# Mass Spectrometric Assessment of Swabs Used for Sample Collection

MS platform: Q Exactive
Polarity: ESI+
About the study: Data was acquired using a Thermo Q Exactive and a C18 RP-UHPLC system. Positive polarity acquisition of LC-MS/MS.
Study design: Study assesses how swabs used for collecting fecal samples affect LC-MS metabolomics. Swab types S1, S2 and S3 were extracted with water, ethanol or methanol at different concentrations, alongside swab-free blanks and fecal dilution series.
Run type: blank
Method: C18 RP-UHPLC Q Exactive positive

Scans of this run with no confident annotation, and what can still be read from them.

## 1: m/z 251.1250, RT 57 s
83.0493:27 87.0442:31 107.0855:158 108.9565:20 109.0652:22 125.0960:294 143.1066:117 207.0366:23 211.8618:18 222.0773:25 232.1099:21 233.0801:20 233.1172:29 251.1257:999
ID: Tentative composition C12H20NaO4+. This scan alone may not settle the call.
Peak formulas, by exact mass: 251.1257: C12H20NaO4+ precursor; 143.1066: C8H15O2+ (loss of C4H5NaO2); 125.0960: C8H13O+ (loss of C4H7NaO3); 109.0652: C7H9O+ (loss of C5H11NaO3); 107.0855: C8H11+ (loss of C4H9NaO4); 87.0442: C4H7O2+ (loss of C8H13NaO2); 83.0493: C5H7O+ (loss of C7H13NaO3)

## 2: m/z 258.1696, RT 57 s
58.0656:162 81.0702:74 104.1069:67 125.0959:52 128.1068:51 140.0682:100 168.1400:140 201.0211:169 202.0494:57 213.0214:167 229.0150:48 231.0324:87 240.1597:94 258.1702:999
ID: The ion is C13H24NO4+. This scan alone may not settle the call.

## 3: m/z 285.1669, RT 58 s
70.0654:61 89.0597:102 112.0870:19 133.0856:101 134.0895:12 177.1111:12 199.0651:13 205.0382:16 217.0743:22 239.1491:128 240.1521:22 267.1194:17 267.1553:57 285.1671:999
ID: By mass alone: 133.0856 C6H13O3+, 112.0870 C5H10N3+, 89.0597 C4H9O2+, 70.0654 C4H8N+. No confident formula. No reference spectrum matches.

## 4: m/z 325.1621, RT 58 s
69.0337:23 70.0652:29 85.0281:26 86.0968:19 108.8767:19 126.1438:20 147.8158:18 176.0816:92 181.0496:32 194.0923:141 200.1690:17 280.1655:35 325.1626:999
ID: By mass alone: 86.0968 C5H12N+, 85.0281 C4H5O2+, 70.0652 C4H8N+, 69.0337 C4H5O+. No confident formula. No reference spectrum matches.

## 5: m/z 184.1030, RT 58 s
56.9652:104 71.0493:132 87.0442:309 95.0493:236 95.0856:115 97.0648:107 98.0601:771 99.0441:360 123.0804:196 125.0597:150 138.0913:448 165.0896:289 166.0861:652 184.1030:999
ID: No confident formula. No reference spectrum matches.

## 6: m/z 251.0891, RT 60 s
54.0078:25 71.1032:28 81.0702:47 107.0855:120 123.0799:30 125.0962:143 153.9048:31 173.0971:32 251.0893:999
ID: By mass alone: 125.0962 C8H13O+, 107.0855 C8H11+, 81.0702 C6H9+. No confident formula. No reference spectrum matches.

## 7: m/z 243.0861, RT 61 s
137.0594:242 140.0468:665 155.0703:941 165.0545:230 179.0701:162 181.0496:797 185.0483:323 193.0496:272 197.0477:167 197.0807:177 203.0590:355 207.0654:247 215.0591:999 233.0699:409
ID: Ion C11H15O6+, likely [M+H]+ of C11H14O6; structure open.
Possible structures for C11H14O6 [M+H]+ (probability): 2,3-dihydroxy-1-(4-hydroxy-3,5-dimethoxyphenyl)propan-1-one, COc1cc(C(=O)C(O)CO)cc(OC)c1O (0.43); COc1cc(C(=O)C(O)CO)cc(CO)c1O (0.04); other (0.53)
Peak formulas, by exact mass: 207.0654: C11H11O4+ (loss of 2 H2O); 197.0807: C10H13O4+ (loss of CH2O2); 193.0496: C10H9O4+ (loss of CH6O2); 181.0496: C9H9O4+ (loss of C2H6O2); 179.0701: C10H11O3+ (loss of CH2O2 + H2O); 165.0545: C9H9O3+ (loss of C2H6O3); 155.0703: C8H11O3+ (loss of C3H4O3); 140.0468: C7H8O3+•; 137.0594: C8H9O2+ (loss of C3H6O4)

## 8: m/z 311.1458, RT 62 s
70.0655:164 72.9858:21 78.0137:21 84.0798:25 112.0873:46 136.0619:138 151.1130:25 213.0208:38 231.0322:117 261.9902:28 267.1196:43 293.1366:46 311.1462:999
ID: Losses from the precursor: H2O to 293.1366. By mass alone: 136.0619 C5H6N5+, 112.0873 C5H10N3+, 70.0655 C4H8N+. No confident formula. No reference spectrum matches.

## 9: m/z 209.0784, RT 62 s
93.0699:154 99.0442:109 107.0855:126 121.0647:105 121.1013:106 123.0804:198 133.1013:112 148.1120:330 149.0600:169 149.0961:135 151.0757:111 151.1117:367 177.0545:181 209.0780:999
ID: By mass alone: 123.0804 C8H11O+, 107.0855 C8H11+, 99.0442 C5H7O2+, 93.0699 C7H9+. No confident formula. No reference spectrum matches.

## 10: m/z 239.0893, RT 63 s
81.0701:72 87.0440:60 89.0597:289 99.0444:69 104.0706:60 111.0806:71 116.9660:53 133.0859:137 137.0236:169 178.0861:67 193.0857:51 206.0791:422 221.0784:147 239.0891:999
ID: Losses from the precursor: H2O to 221.0784. By mass alone: 133.0859 C6H13O3+, 111.0806 C7H11O+, 104.0706 C4H10NO2+, 99.0444 C5H7O2+, 89.0597 C4H9O2+, 87.0440 C4H7O2+, 81.0701 C6H9+. No confident formula. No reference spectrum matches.

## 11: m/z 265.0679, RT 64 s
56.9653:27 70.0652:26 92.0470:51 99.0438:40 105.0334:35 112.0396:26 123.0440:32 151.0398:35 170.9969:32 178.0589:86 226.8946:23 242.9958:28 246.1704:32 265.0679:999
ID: By mass alone: 123.0440 C7H7O2+, 99.0438 C5H7O2+, 70.0652 C4H8N+. No confident formula. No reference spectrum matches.

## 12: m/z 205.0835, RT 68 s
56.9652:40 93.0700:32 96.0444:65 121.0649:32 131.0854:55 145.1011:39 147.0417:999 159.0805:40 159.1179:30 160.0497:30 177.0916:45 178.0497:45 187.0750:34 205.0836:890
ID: Tentative composition C10H14NaO3+.
Possible structures for C10H14O3 [M+Na]+ (probability): 2,2,6-trimethyl-7,7a-dihydro-3aH-1,3-benzodioxol-4-one, CC1=CC(=O)C2OC(C)(C)OC2C1 (0.09); 2,2-dimethyl-4,4a,8,8a-tetrahydro-1,3-benzodioxin-5-one, CC1(C)OCC2C(=O)C=CCC2O1 (0.07); 5-[(4S)-2,2-dimethyl-1,3-dioxolan-4-yl]penta-2,4-dienal, CC1(C)OCC(C=CC=CC=O)O1 (0.06); 2,2,3a-trimethyl-4,7a-dihydro-1,3-benzodioxol-5-one, CC1(C)OC2C=CC(=O)CC2(C)O1 (0.04); 2,2,7a-trimethyl-3a,4-dihydro-1,3-benzodioxol-5-one, CC1(C)OC2CC(=O)C=CC2(C)O1 (0.03); other (0.71)
Peak formulas, by exact mass: 205.0836: C10H14NaO3+ precursor; 147.0417: C7H8NaO2+ (loss of C3H6O); 131.0854: C10H11+ (loss of H3NaO3)

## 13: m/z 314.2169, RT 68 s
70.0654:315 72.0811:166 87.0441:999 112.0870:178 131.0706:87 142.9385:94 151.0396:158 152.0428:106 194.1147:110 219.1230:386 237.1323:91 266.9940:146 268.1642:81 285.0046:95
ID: By mass alone: 112.0870 C5H10N3+, 87.0441 C4H7O2+, 72.0811 C4H10N+, 70.0654 C4H8N+. No confident formula. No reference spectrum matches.

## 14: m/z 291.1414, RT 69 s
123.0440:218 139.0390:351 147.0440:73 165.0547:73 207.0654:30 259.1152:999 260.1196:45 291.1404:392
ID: Losses from the precursor: CH4O to 259.1152. By mass alone: 123.0440 C7H7O2+. Tentative formulas, best first: C11H24NaO7+ (81% of fragment height). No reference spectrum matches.

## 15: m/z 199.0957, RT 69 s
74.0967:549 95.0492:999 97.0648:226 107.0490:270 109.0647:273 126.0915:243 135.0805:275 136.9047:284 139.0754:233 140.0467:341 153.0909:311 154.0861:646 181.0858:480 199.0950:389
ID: Ion C10H15O4+, likely [M+H]+ of C10H14O4; structure open. This scan alone may not settle the call.
Peak formulas, by exact mass: 199.0950: C10H15O4+ precursor; 181.0858: C10H13O3+ (loss of H2O); 153.0909: C9H13O2+ (loss of CH2O2); 140.0467: C7H8O3+•; 139.0754: C8H11O2+ (loss of C2H4O2); 135.0805: C9H11O+ (loss of CH2O2 + H2O); 109.0647: C7H9O+ (loss of C3H6O3); 107.0490: C7H7O+ (loss of C3H8O3); 97.0648: C6H9O+ (loss of C4H6O3); 95.0492: C6H7O+ (loss of C4H8O3)

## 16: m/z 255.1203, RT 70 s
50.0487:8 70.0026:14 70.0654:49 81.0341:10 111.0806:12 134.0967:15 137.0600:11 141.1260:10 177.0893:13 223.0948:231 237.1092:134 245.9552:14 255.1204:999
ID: Losses from the precursor: H2O to 237.1092, CH4O to 223.0948. By mass alone: 134.0967 C9H12N+, 111.0806 C7H11O+, 70.0654 C4H8N+. No confident formula. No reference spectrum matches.

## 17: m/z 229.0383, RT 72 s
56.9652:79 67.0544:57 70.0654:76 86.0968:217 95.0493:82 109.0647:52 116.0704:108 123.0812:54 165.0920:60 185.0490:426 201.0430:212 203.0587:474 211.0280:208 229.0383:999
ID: Reads as metal adduct ion. This scan alone may not settle the call.

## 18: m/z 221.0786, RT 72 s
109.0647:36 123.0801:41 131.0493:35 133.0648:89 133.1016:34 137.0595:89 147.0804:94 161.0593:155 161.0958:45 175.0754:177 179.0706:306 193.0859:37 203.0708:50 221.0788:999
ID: Tentative composition C10H14NaO4+. Another ion of the same compound would help confirm this.
Peak formulas, by exact mass: 221.0788: C10H14NaO4+ precursor; 179.0706: C10H11O3+ (loss of H3NaO); 161.0593: C10H9O2+ (loss of H5NaO2); 147.0804: C10H11O+ (loss of H3NaO3); 137.0595: C8H9O2+ (loss of C2H5NaO2); 133.0648: C9H9O+ (loss of CH5NaO3); 131.0493: C9H7O+ (loss of CH7NaO3); 123.0801: C8H11O+ (loss of C2H3NaO3); 109.0647: C7H9O+ (loss of C3H5NaO3)

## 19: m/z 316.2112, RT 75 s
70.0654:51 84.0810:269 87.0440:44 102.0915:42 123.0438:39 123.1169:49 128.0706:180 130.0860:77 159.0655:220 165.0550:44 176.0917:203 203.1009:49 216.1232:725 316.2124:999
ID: Tentatively COC(=O)CCC(=O)OCCN1C(C)(C)CC(O)CC1(C)C (C16H29NO5, [M+H]+).
Possible structures for C16H29NO5 [M+H]+ (probability): COC(=O)CCC(=O)OCCN1C(C)(C)CC(O)CC1(C)C (0.62); C=C(CC(=O)OC)OOCCN1C(C)(C)CC(O)CC1(C)C (0.06); COC(=O)CCC(=O)OCCN1C(C)(C)CCC(O)C1(C)C (0.03); other (0.29)
Peak formulas, by exact mass: 316.2124: C16H30NO5+ precursor; 216.1232: C10H18NO4+ (loss of C6H12O); 176.0917: C7H14NO4+ (loss of C9H16O); 165.0550: C9H9O3+ (loss of C7H21NO2); 159.0655: C7H11O4+ (loss of C9H19NO); 130.0860: C6H12NO2+ (loss of C10H18O3); 128.0706: C6H10NO2+ (loss of C10H20O3); 123.1169: C9H15+ (loss of C7H15NO5); 123.0438: C7H7O2+ (loss of C9H23NO3); 102.0915: C5H12NO+; 87.0440: C4H7O2+; 84.0810: C5H10N+; 70.0654: C4H8N+

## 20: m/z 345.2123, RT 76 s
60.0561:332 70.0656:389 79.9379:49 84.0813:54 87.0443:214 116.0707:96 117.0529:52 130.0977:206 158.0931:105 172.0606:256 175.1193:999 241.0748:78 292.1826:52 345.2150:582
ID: Tentative composition C15H29N4O5+.
Possible structures for C15H28N4O5 [M+H]+ (probability): N=C(N)NCCCC(NC(=O)CCCCCCCC(=O)O)C(=O)O (in silico) (0.14); other (0.86)
Peak formulas, by exact mass: 345.2150: C15H29N4O5+ precursor; 175.1193: C6H15N4O2+ (loss of C9H14O3); 172.0606: C7H10NO4+ (loss of C8H19N3O); 158.0931: C6H12N3O2+ (loss of C9H17NO3); 130.0977: C5H12N3O+; 116.0707: C5H10NO2+; 87.0443: C4H7O2+; 84.0813: C5H10N+; 70.0656: C4H8N+

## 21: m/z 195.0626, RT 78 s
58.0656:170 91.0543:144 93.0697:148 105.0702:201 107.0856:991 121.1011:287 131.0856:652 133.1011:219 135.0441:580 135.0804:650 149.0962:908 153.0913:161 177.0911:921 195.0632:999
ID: By mass alone: 93.0697 C7H9+. No confident formula. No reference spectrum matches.

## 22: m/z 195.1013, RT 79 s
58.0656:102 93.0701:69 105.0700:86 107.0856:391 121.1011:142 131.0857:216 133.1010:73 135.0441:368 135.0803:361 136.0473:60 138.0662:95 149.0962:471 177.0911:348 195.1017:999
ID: Ion C11H15O3+, likely [M+H]+ of C11H14O3; structure open.
Possible structures for C11H14O3 [M+H]+ (probability): Galiellalactone, CC1C=C2C(=O)OC3CCC(C1)C23O (0.19); Dehydrololiolide, (R)-, CC1(C)CC(=O)CC2(C)OC(=O)C=C12 (0.06); 4a,5-dimethyl-4,5,6,7-tetrahydroisochromene-1,3-dione, CC1CCC=C2C(=O)OC(=O)CC21C (0.04); 8-methyl-2-oxatricyclo[6.3.0.01,5]undecane-3,9-dione, CC12CCC3CC(=O)OC31CCC2=O (0.03); other (0.68)
Peak formulas, by exact mass: 195.1017: C11H15O3+ precursor; 177.0911: C11H13O2+ (loss of H2O); 149.0962: C10H13O+ (loss of CH2O2); 135.0803: C9H11O+ (loss of C2H4O2); 135.0441: C8H7O2+ (loss of C3H8O); 133.1010: C10H13+ (loss of CH2O3); 131.0857: C10H11+ (loss of CH2O2 + H2O); 121.1011: C9H13+ (loss of C2H2O3); 107.0856: C8H11+ (loss of C3H4O3); 105.0700: C8H9+ (loss of C3H6O3); 93.0701: C7H9+ (loss of C4H6O3)

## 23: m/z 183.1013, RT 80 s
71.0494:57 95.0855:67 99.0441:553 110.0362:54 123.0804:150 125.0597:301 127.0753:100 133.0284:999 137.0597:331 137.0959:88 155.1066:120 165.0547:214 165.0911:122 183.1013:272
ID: Ion C10H15O3+, likely [M+H]+ of C10H14O3; structure open.
Peak formulas, by exact mass: 183.1013: C10H15O3+ precursor; 165.0911: C10H13O2+ (loss of H2O); 155.1066: C9H15O2+ (loss of CO); 137.0959: C9H13O+ (loss of CH2O2); 137.0597: C8H9O2+ (loss of C2H6O); 127.0753: C7H11O2+ (loss of C3H4O); 125.0597: C7H9O2+ (loss of C3H6O); 123.0804: C8H11O+ (loss of C2H4O2); 99.0441: C5H7O2+ (loss of C5H8O); 95.0855: C7H11+ (loss of C3H4O3); 71.0494: C4H7O+ (loss of C6H8O2)

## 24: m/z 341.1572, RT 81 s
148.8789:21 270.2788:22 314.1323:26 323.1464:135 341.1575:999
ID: Tentative composition C15H26NaO7+.
Peak formulas, by exact mass: 341.1575: C15H26NaO7+ precursor; 323.1464: C15H24NaO6+ (loss of H2O)

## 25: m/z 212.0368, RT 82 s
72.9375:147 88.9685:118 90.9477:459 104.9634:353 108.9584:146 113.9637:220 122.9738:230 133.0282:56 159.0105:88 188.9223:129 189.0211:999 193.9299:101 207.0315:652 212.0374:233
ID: Reads as iron adduct ion (FeC8H14NO2+).

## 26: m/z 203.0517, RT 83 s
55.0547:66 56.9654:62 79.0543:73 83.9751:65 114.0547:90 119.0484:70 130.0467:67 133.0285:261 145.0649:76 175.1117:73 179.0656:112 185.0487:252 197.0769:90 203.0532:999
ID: By mass alone: 79.0543 C6H7+. No confident formula. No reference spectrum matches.

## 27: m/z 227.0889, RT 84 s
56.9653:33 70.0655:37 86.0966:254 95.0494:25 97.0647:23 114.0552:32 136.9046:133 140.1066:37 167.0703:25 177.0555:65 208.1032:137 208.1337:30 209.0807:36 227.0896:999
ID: By mass alone: 97.0647 C6H9O+, 70.0655 C4H8N+. No confident formula. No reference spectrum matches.

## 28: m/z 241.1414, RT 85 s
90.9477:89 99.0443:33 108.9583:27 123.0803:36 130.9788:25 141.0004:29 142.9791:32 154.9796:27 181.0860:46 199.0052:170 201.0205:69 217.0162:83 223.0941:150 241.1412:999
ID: By mass alone: 123.0803 C8H11O+. No confident formula. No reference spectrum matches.

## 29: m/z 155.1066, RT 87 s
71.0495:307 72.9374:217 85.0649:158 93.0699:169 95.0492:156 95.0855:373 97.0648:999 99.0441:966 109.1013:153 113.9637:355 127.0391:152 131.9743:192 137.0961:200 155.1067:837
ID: Ion C9H15O2+, likely [M+H]+ of C9H14O2; structure open.
Peak formulas, by exact mass: 155.1067: C9H15O2+ precursor; 137.0961: C9H13O+ (loss of H2O); 109.1013: C8H13+ (loss of CH2O2); 99.0441: C5H7O2+ (loss of C4H8); 97.0648: C6H9O+ (loss of C3H6O); 95.0855: C7H11+ (loss of C2H4O2); 95.0492: C6H7O+ (loss of C3H8O); 93.0699: C7H9+ (loss of C2H6O2); 85.0649: C5H9O+ (loss of C4H6O); 71.0495: C4H7O+ (loss of C5H8O)
